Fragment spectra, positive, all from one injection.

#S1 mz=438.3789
57.0704 / 3.3
71.0589 / 3.4
89.0601 / 85.0
133.0860 / 36.8
151.0971 / 2.8
177.1116 / 3.4
195.1229 / 2.5
200.2364 / 2.4
239.1484 / 100.0 "C10H23O6+ loss of C13H29N"
250.8288 / 2.1
368.8851 / 2.7
407.3837 / 2.5
Annotation: C23H52NO6+; most likely C23H48O6 as [M+NH4]+. No structure assigned. tR 6.9 min.
Possible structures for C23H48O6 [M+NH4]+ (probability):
2-[2-[2-[2-(2-tridecoxyethoxy)ethoxy]ethoxy]ethoxy]ethanol, CCCCCCCCCCCCCOCCOCCOCCOCCOCCO 0.20
CCCCCCCCCCCC(C)OCCOCCOCCOCCOCCO (in silico) 0.11
something else 0.69

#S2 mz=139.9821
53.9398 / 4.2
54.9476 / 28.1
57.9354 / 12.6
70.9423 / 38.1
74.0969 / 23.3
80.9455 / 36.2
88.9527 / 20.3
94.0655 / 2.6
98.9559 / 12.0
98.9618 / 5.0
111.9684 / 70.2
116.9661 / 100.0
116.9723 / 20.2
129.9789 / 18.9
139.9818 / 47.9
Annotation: Reads as inorganic or metal-containing ion. tR 6.9 min.

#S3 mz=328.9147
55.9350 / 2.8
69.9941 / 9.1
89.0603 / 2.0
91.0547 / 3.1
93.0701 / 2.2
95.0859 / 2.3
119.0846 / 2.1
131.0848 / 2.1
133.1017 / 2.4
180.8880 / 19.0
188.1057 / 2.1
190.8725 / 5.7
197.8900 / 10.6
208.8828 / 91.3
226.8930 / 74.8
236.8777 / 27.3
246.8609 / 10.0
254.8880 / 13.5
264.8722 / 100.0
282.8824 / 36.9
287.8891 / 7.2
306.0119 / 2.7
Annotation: Reads as inorganic or metal-containing ion. tR 6.9 min.

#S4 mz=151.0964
64.9279 / 8.1
67.0548 / 12.5 "C5H7+ loss of CH8O4"
68.9355 / 3.0
68.9433 / 8.9
68.9828 / 3.9
79.0547 / 9.4 "C6H7+ loss of H8O4"
81.0340 / 6.6 "C5H5O+ loss of CH10O3"
81.0704 / 13.6
82.0142 / 4.5
86.9932 / 6.9
89.0601 / 100.0 "C4H9O2+ loss of C2H6O2"
91.0545 / 6.7
93.0701 / 5.7
95.0495 / 9.6
95.0858 / 12.1
100.0247 / 14.4
105.0035 / 9.1
105.0702 / 14.0
107.0858 / 4.5
109.0648 / 5.3
109.1013 / 3.8
123.0227 / 3.7
123.0805 / 11.8
123.9644 / 16.2
128.0192 / 25.2
133.0073 / 3.0
133.1013 / 3.7
151.0970 / 3.0 "precursor"
Annotation: Tentatively Triethylene glycol, OCCOCCOCCO (C6H14O4, [M+H]+). tR 6.9 min.
Possible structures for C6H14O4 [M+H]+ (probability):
Triethylene glycol, OCCOCCOCCO 0.58
something else 0.42

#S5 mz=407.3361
67.0307 / 3.5
76.0263 / 3.6
84.9599 / 4.7
87.0441 / 4.7 "C4H7O2+"
89.0601 / 100.0
117.9962 / 4.5
129.9277 / 3.7
133.0859 / 59.0
177.1125 / 5.2
239.1487 / 49.4 "C10H23O6+ loss of C12H24"
378.4194 / 3.7
Annotation: Likely Laureth-5, CCCCCCCCCCCCOCCOCCOCCOCCOCCO or a close isomer (C22H46O6, [M+H]+). tR 6.9 min.
Possible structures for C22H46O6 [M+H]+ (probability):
Laureth-5, CCCCCCCCCCCCOCCOCCOCCOCCOCCO 0.35
CCCCCCCCC(C)CCOCCOCCOCCOCCOCCO 0.04
CCCCCCC(C)CCCCOCCOCCOCCOCCOCCO 0.03
something else 0.58

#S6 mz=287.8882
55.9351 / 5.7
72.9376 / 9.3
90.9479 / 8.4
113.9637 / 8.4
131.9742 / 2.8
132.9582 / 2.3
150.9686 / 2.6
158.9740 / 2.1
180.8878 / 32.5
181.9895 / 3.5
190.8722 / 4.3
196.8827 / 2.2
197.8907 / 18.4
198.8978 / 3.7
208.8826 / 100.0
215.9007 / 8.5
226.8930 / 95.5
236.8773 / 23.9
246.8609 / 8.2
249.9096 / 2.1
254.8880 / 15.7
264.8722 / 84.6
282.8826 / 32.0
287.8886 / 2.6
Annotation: Reads as inorganic or metal-containing ion. tR 6.9 min.

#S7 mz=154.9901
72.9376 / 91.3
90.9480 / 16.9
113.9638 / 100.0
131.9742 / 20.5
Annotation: Reads as inorganic or metal-containing ion. tR 7.0 min.

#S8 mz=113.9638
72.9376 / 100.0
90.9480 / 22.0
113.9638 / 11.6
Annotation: Reads as inorganic or metal-containing ion. tR 7.0 min.

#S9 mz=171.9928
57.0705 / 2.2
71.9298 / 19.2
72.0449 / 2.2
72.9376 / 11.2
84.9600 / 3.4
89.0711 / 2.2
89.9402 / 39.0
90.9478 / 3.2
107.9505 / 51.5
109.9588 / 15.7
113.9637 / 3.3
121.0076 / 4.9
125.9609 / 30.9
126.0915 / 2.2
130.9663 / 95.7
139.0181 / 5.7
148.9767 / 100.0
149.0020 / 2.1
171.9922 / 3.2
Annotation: Reads as inorganic or metal-containing ion. tR 7.0 min.

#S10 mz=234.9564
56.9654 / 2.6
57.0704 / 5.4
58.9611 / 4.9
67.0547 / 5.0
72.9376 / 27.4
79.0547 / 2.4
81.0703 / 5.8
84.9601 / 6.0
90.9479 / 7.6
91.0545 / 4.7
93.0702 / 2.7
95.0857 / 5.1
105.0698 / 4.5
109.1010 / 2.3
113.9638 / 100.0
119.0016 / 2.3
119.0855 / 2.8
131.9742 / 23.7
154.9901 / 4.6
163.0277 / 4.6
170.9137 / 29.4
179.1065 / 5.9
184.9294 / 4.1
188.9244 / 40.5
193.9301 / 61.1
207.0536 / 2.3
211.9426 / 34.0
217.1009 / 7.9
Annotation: Reads as inorganic or metal-containing ion. tR 7.0 min.

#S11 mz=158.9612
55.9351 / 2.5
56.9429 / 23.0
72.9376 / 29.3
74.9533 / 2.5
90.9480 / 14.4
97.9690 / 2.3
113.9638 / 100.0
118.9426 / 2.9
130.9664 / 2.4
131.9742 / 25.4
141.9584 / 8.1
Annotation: Reads as inorganic or metal-containing ion. tR 7.0 min.

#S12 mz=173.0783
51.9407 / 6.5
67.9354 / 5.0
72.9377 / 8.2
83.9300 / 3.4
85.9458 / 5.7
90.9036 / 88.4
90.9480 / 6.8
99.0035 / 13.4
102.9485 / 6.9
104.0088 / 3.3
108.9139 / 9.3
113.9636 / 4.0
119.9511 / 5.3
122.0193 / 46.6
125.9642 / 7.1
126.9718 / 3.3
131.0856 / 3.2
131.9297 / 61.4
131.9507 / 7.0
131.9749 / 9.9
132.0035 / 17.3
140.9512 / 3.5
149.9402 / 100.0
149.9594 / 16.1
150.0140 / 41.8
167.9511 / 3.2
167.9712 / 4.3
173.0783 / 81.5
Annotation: Ion formula C6H14NaO4+; adduct and structure open. Another ion of the same compound would help confirm this. Some main peaks are unassigned, so the spectrum may be mixed. tR 7.0 min.

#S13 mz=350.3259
71.0862 / 4.2 "C5H11+"
83.0985 / 2.7
89.0601 / 57.2
94.0581 / 2.5
133.0858 / 6.0
151.0963 / 100.0 "C6H15O4+ loss of C13H29N"
158.1364 / 2.5
288.8647 / 3.0
326.8490 / 3.0
Annotation: Tentatively 2-[2-(2-tridecoxyethoxy)ethoxy]ethanol, CCCCCCCCCCCCCOCCOCCOCCO or a related isomer (C19H40O4, [M+NH4]+). Class: Organooxygen compounds. tR 7.0 min.
Possible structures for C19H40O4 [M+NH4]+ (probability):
2-[2-(2-tridecoxyethoxy)ethoxy]ethanol, CCCCCCCCCCCCCOCCOCCOCCO 0.47
2-[2-(2-tridecan-2-yloxyethoxy)ethoxy]ethanol, CCCCCCCCCCCC(C)OCCOCCOCCO 0.09
something else 0.44

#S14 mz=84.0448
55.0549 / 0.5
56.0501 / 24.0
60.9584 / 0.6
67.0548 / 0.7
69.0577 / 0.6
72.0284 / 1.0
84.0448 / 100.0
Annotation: Precursor loses CO to 56.0501. Low-mass fragments fit 56.0501 C3H6N+. tR 7.0 min.

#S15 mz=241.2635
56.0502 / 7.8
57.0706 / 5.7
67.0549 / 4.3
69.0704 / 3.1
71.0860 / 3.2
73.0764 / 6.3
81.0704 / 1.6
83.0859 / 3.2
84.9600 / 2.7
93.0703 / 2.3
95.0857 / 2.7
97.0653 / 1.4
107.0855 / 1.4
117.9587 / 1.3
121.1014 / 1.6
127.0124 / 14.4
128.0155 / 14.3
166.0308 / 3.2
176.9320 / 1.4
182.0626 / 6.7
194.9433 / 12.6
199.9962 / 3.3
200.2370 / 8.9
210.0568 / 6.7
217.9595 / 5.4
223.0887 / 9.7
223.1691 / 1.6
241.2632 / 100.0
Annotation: Low-mass fragments fit 83.0859 C6H11+, 73.0764 C3H9N2+, 71.0860 C5H11+, 69.0704 C5H9+, 57.0706 C4H9+, 56.0502 C3H6N+. tR 7.1 min.

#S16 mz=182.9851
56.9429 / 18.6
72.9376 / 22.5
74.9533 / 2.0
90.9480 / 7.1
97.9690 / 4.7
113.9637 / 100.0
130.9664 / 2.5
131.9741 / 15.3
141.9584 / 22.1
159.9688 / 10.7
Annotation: Reads as inorganic or metal-containing ion. tR 7.1 min.

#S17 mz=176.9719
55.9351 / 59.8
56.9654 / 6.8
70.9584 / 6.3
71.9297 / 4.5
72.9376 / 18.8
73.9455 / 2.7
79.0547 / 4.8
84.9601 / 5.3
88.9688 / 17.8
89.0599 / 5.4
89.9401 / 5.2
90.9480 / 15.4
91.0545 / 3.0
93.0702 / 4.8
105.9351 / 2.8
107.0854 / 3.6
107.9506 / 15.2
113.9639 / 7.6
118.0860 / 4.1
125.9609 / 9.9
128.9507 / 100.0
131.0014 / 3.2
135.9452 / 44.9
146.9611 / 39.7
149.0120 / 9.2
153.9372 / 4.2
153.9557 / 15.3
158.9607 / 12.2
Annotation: Reads as inorganic or metal-containing ion. tR 7.1 min.

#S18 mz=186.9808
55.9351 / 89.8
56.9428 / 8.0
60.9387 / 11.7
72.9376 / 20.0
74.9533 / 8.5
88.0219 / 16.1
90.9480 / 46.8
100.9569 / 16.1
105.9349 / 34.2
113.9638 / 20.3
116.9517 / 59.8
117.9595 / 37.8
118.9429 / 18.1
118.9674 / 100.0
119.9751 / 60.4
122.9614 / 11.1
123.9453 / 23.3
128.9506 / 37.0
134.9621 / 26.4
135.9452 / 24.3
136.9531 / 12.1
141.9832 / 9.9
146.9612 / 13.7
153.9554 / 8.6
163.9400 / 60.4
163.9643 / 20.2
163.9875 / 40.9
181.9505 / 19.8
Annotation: Reads as inorganic or metal-containing ion. tR 7.1 min.

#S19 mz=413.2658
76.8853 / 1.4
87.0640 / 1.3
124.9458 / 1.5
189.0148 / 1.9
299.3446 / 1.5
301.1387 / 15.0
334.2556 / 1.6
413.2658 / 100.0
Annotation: Tentatively Dioctyl Phthalate, CCCCCCCCOC(=O)c1ccccc1C(=O)OCCCCCCCC or a related isomer (C24H38O4, [M+Na]+). tR 7.1 min.

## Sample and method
Acquired on: q-exactive plus
This injection: run type: blank
Project: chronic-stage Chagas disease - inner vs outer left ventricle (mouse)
